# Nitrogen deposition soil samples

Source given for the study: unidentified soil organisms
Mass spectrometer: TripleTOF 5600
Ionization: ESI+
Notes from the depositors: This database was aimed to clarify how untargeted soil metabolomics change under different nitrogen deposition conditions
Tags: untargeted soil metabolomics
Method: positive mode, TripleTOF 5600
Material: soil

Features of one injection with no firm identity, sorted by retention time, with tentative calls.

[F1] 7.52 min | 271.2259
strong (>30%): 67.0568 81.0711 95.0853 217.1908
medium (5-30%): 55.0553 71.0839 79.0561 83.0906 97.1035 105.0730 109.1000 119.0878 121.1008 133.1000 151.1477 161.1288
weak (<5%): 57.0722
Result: By mass alone: 95.0853 C7H11+, 81.0711 C6H9+, 55.0553 C4H7+. No formula scored well. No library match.

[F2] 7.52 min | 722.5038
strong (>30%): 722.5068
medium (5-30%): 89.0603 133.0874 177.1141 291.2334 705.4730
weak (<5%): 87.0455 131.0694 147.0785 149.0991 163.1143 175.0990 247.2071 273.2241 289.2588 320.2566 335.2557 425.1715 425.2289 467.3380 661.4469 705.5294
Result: Ion formula probably C37H72NO12+. Likely class: Phenol ethers.
Peaks: 722.5068 = C37H72NO12+ (precursor); 705.4730 = C37H69O12+ (NH3 lost); 661.4469 = C35H65O11+ (C2H7NO lost); 335.2557 = C21H35O3+; 320.2566 = C20H34NO2+; 291.2334 = C19H31O2+; 247.2071 = C17H27O+; 177.1141 = C11H15NO+•; 131.0694 = C6H11O3+; 89.0603 = C4H9O2+

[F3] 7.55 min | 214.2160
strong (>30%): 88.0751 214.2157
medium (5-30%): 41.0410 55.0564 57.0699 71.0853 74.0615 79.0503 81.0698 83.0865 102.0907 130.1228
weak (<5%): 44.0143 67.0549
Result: Tentatively Tridecanamide, CCCCCCCCCCCCC(N)=O or a related isomer (C13H27NO, [M+H]+).
Peaks: 214.2157 = C13H28NO+ (precursor); 130.1228 = C7H16NO+ (C6H12 lost); 102.0907 = C5H12NO+ (C8H16 lost); 88.0751 = C4H10NO+ (C9H18 lost); 83.0865 = C6H11+ (C7H17NO lost); 81.0698 = C6H9+ (C7H19NO lost); 71.0853 = C5H11+ (C8H17NO lost); 67.0549 = C5H7+ (C8H21NO lost); 57.0699 = C4H9+ (C9H19NO lost); 44.0143 = CH2NO+ (C12H26 lost)
Possible structures for C13H27NO [M+H]+ (probability): Tridecanamide, CCCCCCCCCCCCC(N)=O 64%; other 36%

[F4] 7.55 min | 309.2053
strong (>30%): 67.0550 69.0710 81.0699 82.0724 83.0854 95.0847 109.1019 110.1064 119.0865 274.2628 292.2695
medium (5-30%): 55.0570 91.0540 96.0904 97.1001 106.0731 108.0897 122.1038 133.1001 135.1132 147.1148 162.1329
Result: Ion formula C16H30NaO4+; adduct and structure open. This ion alone may not settle the call.
Peaks: 119.0865 = C9H11+ (C7H19NaO4 lost); 109.1019 = C8H13+; 97.1001 = C7H13+; 95.0847 = C7H11+; 91.0540 = C7H7+; 83.0854 = C6H11+; 81.0699 = C6H9+; 69.0710 = C5H9+; 67.0550 = C5H7+

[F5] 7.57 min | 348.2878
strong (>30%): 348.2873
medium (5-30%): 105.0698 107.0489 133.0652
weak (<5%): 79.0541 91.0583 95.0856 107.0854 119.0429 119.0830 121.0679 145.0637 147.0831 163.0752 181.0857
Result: By mass alone: 107.0854 C8H11+, 105.0698 C8H9+, 95.0856 C7H11+, 79.0541 C6H7+. Tentative formulas, best first: C22H38NO2+ (71% of fragment height). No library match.

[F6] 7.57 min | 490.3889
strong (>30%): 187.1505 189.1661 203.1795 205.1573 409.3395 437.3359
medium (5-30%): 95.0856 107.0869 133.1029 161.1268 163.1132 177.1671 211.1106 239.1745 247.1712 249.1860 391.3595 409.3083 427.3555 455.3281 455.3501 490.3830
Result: Ion formula C30H52NO4+; adduct and structure open. This scan alone may not settle the call. Much of the strong signal is not assigned to this ion.

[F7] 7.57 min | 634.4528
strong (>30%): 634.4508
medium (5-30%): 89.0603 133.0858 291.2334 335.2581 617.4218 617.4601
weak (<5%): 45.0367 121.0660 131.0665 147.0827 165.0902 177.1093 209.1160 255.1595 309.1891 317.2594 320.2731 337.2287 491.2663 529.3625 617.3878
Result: [M+NH4]+ of C33H60O10; best candidate, uncertain: Nonoxynol-9, CCCCCCCCCc1ccc(OCCOCCOCCOCCOCCOCCOCCOCCOCCO)cc1.
Peaks: 634.4508 = C33H64NO10+ (precursor); 617.4218 = C33H61O10+ (NH3 lost); 335.2581 = C21H35O3+; 309.1891 = C14H29O7+; 291.2334 = C19H31O2+; 255.1595 = C14H23O4+; 209.1160 = C12H17O3+; 165.0902 = C10H13O2+; 133.0858 = C6H13O3+; 121.0660 = C8H9O+; 89.0603 = C4H9O2+
Possible structures for C33H60O10 [M+NH4]+ (probability): Nonoxynol-9, CCCCCCCCCc1ccc(OCCOCCOCCOCCOCCOCCOCCOCCOCCO)cc1 63%; CCCCCCC(C)(C)c1ccc(OCCOCCOCCOCCOCCOCCOCCOCCOCCO)cc1 7%; CCC(C)CCC(CC)c1ccc(OCCOCCOCCOCCOCCOCCOCCOCCOCCO)cc1 6%; CCC(C)CC(C)(CC)c1ccc(OCCOCCOCCOCCOCCOCCOCCOCCOCCO)cc1 4%; other 20%

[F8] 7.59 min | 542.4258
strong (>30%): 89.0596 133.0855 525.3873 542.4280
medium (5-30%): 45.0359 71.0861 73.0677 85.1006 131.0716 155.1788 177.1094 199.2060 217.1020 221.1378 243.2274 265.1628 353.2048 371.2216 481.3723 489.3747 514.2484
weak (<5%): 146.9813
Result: C27H60NO9+; most likely C27H56O9 as [M+NH4]+. No structure assigned.

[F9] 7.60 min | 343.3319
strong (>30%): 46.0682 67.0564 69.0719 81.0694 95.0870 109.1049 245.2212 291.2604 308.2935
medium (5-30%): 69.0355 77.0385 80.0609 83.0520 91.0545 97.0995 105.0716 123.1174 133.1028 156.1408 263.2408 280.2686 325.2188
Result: Neutral losses: H2O + NH3 to 308.2935. By mass alone: 123.1174 C9H15+, 91.0545 C7H7+, 77.0385 C6H5+. No formula scored well. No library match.

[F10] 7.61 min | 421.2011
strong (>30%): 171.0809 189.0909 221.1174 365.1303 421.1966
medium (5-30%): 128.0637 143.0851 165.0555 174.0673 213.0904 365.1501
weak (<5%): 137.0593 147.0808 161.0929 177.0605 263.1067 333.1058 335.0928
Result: C26H29O5+; most likely C26H28O5 as [M+H]+. No structure assigned.
Peaks: 421.1966 = C26H29O5+ (precursor); 221.1174 = C13H17O3+; 213.0904 = C14H13O2+; 189.0909 = C12H13O2+; 174.0673 = C11H10O2+•; 171.0809 = C12H11O+; 165.0555 = C9H9O3+; 143.0851 = C11H11+
Possible structures for C26H28O5 [M+H]+ (probability): Kanzonol F, COc1c(CC=C(C)C)c(O)cc2c1C1Oc3cc4c(cc3C1CO2)C=CC(C)(C)O4 7%; COc1c(CC=C(C)C)c(O)cc2c1C1Oc3c(ccc4c3C=CC(C)(C)O4)C1CO2 5%; COc1c2c(cc3c1C1Oc4cc5c(cc4C1CO3)C=CC(C)(C)O5)OC(C)(C)CC2 (in silico) 4%; other 84%

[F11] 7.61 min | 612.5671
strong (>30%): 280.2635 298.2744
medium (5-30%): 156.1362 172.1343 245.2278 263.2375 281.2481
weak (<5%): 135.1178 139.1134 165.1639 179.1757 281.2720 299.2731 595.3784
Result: Ion formula probably C36H74N3O4+. This ion alone may not settle the call.
Peaks: 299.2731 = C22H35+; 298.2744 = C18H36NO2+; 281.2481 = C18H33O2+; 280.2635 = C18H34NO+; 263.2375 = C18H31O+; 245.2278 = C18H29+; 172.1343 = C9H18NO2+

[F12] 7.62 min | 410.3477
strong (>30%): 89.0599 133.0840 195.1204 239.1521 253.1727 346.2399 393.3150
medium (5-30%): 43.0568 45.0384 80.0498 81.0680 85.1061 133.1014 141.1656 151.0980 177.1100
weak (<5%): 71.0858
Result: Ion formula C21H48NO6+; adduct and structure open. This scan alone may not settle the call. Much of the strong signal is not assigned to this ion.

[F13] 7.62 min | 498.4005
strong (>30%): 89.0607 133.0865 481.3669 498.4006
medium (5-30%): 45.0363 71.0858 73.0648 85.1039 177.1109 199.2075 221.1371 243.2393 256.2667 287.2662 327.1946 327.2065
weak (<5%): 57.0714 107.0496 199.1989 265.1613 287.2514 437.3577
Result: Ion formula C25H56NO8+; adduct and structure open. This scan alone may not settle the call.

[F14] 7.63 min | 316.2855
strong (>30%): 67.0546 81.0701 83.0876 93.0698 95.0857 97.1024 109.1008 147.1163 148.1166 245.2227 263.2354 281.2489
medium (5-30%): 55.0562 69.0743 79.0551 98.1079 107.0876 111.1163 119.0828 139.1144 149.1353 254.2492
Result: Ion formula probably C18H38NO3+.
Peaks: 281.2489 = C18H33O2+ (H2O + NH3 lost); 263.2354 = C18H31O+ (2 H2O + NH3 lost); 254.2492 = C16H32NO+ (C2H6O2 lost); 147.1163 = C11H15+ (C7H23NO3 lost); 111.1163 = C8H15+; 109.1008 = C8H13+; 97.1024 = C7H13+; 95.0857 = C7H11+; 93.0698 = C7H9+; 81.0701 = C6H9+; 79.0551 = C6H7+; 67.0546 = C5H7+

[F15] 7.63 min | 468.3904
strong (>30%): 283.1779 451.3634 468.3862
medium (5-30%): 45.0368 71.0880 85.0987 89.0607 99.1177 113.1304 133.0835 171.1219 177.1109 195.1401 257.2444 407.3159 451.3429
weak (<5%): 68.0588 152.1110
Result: C24H54NO7+; most likely C24H50O7 as [M+NH4]+. No structure assigned. Likely class: Organooxygen compounds. This scan alone may not settle the call.
Peaks: 468.3862 = C24H54NO7+ (precursor); 451.3634 = C24H51O7+ (NH3 lost); 99.1177 = C7H15+
Possible structures for C24H50O7 [M+NH4]+ (probability): Hexaethylene glycol monododecyl ether, CCCCCCCCCCCCOCCOCCOCCOCCOCCOCCO 41%; CCCCCCCCCCC(C)OCCOCCOCCOCCOCCOCCO (in silico) 4%; CCCCCCCC(CCCC)OCCOCCOCCOCCOCCOCCO 3%; other 52%

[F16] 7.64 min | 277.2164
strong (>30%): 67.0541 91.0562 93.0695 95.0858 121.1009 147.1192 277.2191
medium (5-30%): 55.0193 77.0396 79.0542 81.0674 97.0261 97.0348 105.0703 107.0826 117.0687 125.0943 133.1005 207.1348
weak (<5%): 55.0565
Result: By mass alone: 121.1009 C9H13+, 105.0703 C8H9+, 95.0858 C7H11+, 93.0695 C7H9+, 79.0542 C6H7+, 77.0396 C6H5+, 67.0541 C5H7+. No formula scored well. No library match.

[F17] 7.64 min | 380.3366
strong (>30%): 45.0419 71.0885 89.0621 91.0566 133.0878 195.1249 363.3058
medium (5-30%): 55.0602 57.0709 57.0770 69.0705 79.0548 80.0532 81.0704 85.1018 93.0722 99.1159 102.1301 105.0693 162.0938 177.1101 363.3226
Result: Ion formula C20H46NO5+; adduct and structure open. This scan alone may not settle the call.

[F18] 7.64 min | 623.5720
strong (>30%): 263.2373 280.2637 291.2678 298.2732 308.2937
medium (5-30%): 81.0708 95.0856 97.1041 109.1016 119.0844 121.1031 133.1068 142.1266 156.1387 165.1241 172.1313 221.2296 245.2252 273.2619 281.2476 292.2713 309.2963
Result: By mass alone: 109.1016 C8H13+, 95.0856 C7H11+, 81.0708 C6H9+. No formula scored well. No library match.

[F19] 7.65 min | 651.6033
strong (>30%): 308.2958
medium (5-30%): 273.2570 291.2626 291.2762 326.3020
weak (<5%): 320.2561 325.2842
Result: Ion formula probably C40H79N2O4+.
Peaks: 325.2842 = C19H37N2O2+; 308.2958 = C20H38NO+; 291.2626 = C15H35N2O3+; 273.2570 = C20H33+

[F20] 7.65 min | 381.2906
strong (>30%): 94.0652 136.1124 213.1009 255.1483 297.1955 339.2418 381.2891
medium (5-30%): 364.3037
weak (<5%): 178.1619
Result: Tentatively 1,3-bis[2,6-di(propan-2-yl)phenyl]urea, CC(C)c1cccc(C(C)C)c1NC(=O)Nc1c(C(C)C)cccc1C(C)C or a related isomer (C25H36N2O, [M+H]+).
Peaks: 381.2891 = C25H37N2O+ (precursor); 339.2418 = C22H31N2O+ (C3H6 lost); 297.1955 = C19H25N2O+ (C6H12 lost); 255.1483 = C16H19N2O+ (C9H18 lost); 213.1009 = C13H13N2O+ (C12H24 lost); 136.1124 = C9H14N+; 94.0652 = C6H8N+
Possible structures for C25H36N2O [M+H]+ (probability): 1,3-bis[2,6-di(propan-2-yl)phenyl]urea, CC(C)c1cccc(C(C)C)c1NC(=O)Nc1c(C(C)C)cccc1C(C)C 37%; other 63%

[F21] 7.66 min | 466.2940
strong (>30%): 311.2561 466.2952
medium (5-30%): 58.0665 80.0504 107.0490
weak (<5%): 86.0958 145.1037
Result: By mass alone: 80.0504 C5H6N+. Tentative formulas, best first: C22H45NO7P+ (72% of fragment height); C29H40NO4+ (72% of fragment height). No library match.

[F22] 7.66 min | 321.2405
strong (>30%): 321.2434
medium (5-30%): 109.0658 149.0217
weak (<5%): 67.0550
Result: Ion formula probably C20H33O3+. This scan alone may not settle the call.
Peaks: 321.2434 = C20H33O3+ (precursor); 109.0658 = C7H9O+; 67.0550 = C5H7+
